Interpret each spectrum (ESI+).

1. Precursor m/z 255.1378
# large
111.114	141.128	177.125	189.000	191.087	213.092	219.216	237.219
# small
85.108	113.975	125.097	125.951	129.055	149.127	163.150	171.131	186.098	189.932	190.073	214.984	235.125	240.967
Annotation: Best ion formula, uncertain: C17H19O2+. This scan alone may not settle the call. Much of the strong signal is not assigned to this ion. tR 5.8 min.

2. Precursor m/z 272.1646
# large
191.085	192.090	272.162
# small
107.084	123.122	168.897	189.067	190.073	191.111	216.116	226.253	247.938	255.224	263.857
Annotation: Best ion formula, uncertain: C17H22NO2+. tR 5.8 min.

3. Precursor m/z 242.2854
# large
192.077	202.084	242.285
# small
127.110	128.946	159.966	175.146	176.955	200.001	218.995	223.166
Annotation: Best ion formula, uncertain: C16H36N+. Much of the strong signal is not assigned to this ion. tR 5.8 min.

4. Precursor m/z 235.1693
# large
235.168 [C15H23O2+ (precursor)]
# small
99.983	147.112	172.975	179.106 [C11H15O2+]	180.111	193.012
Annotation: Ion C15H23O2+, likely [M+H]+ of C15H22O2; structure open. tR 5.8 min.

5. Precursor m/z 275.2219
# large
183.174 [C12H23O+]	257.210 [C15H29O3+]
# small
75.044 [C3H7O2+]	83.084	85.101 [C6H13+]	95.085 [C7H11+]	98.105	109.102	110.103	113.132	123.118	155.186	172.872	172.948	183.148	183.226	184.180	190.852	201.181	201.231	230.000	235.159	252.917	258.212	273.230	275.218 [C15H31O4+ (precursor)]
Annotation: Tentatively the lipid MG 12:0 (C15H30O4, [M+H]+). This scan alone may not settle the call. tR 5.8 min.

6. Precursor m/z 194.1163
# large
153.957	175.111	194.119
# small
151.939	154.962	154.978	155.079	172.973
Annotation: Best ion formula, uncertain: C11H16NO2+. This scan alone may not settle the call. tR 5.8 min.

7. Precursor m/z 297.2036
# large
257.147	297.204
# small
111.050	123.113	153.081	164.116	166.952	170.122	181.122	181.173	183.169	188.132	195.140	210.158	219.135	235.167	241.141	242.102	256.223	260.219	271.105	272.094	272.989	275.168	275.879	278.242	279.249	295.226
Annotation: Composition C15H30NaO4+; not identified further. This ion alone may not settle the call. tR 5.8 min.

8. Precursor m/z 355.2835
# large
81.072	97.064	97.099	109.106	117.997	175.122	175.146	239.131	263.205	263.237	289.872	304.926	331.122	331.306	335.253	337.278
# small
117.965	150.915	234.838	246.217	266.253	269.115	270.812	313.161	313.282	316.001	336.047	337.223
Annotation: Best ion formula, uncertain: C21H39O4+. This scan alone may not settle the call. Much of the strong signal is not assigned to this ion. tR 5.8 min.

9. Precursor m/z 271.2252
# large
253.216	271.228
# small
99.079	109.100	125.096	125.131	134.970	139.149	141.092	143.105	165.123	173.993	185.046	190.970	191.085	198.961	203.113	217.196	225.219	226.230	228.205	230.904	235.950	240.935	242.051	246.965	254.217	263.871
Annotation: Best ion formula, uncertain: C16H31O3+. This scan alone may not settle the call. tR 5.9 min.

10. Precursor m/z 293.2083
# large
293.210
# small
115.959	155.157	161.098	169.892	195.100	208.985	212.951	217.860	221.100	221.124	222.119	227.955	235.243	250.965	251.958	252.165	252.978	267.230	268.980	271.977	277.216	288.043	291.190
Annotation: Best ion formula, uncertain: C16H30NaO3+. This ion alone may not settle the call. tR 5.9 min.

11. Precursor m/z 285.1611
# large
173.036 [C7H10O3P+]	229.099 [C11H18O3P+]
# small
85.099	95.053	113.132 [C8H17+]	115.976	174.038	181.053	202.894	207.216	215.091	221.995	228.872	230.103	247.109	268.266	279.821	279.842	283.262	285.161 [C15H26O3P+ (precursor)]
Annotation: Best ion formula, uncertain: C15H26O3P+. This scan alone may not settle the call. tR 5.9 min.

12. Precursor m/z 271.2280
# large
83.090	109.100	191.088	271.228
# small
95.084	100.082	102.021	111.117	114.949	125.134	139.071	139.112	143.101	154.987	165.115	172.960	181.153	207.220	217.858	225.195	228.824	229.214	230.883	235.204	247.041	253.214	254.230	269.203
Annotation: Best ion formula, uncertain: C16H31O3+. tR 5.9 min.

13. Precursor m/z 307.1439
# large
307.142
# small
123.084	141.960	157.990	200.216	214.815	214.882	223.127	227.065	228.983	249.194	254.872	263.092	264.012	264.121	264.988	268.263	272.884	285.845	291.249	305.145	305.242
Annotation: Best ion formula, uncertain: C15H25NaO3P+. This ion alone may not settle the call. tR 5.9 min.

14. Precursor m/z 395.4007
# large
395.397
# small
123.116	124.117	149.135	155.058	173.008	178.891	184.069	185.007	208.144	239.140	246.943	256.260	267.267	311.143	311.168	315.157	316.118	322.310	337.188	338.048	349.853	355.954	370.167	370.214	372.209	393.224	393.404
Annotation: Best ion formula, uncertain: C25H51N2O+. tR 5.9 min.

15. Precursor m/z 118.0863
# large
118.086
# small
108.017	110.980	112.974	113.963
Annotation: Composition C5H12NO2+; not identified further. tR 5.9 min.

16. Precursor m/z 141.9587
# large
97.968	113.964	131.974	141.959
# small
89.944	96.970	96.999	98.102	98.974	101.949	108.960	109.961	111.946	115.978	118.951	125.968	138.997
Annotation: Likely inorganic or metal-containing ion. tR 6.0 min.

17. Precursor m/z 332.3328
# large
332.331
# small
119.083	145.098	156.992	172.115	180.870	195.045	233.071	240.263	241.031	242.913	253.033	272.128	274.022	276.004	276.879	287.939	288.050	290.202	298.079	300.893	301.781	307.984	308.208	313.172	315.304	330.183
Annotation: Composition C23H42N+; not identified further. This scan alone may not settle the call. tR 6.0 min.

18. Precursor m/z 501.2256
# large
333.037 [C17H10NaO6+]	501.225 [C29H34NaO6+ (precursor)]
# small
160.038	172.968	177.089 [C9H14NaO2+]	187.024 [C7H7O6+]	194.938	198.007	201.150	207.102 [C12H15O3+]	210.986	238.939	271.044	272.147	297.000	315.181 [C16H27O6+]	334.038	335.040	353.865	379.012	394.143	400.097	420.095	440.037	452.195	462.187	464.265	499.137
Annotation: Best ion formula, uncertain: C29H34NaO6+. tR 6.0 min.

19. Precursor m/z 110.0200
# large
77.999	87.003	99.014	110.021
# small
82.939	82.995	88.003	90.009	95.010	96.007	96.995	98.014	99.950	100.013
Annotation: Reads as magnesium adduct ion (MgC2H7O2Na+). This scan alone may not settle the call. tR 6.0 min.

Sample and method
Species: Homo sapiens
Instrument: maXis
Sample metadata: material: saliva; extract: methanol-water (4:1); method: C18 reverse phase, ESI positive, maXis; dentition stage: Mixed; clinical group: severe dental caries
Dataset: Children Saliva
Keywords: Saliva Childhood Caries Health
Accession: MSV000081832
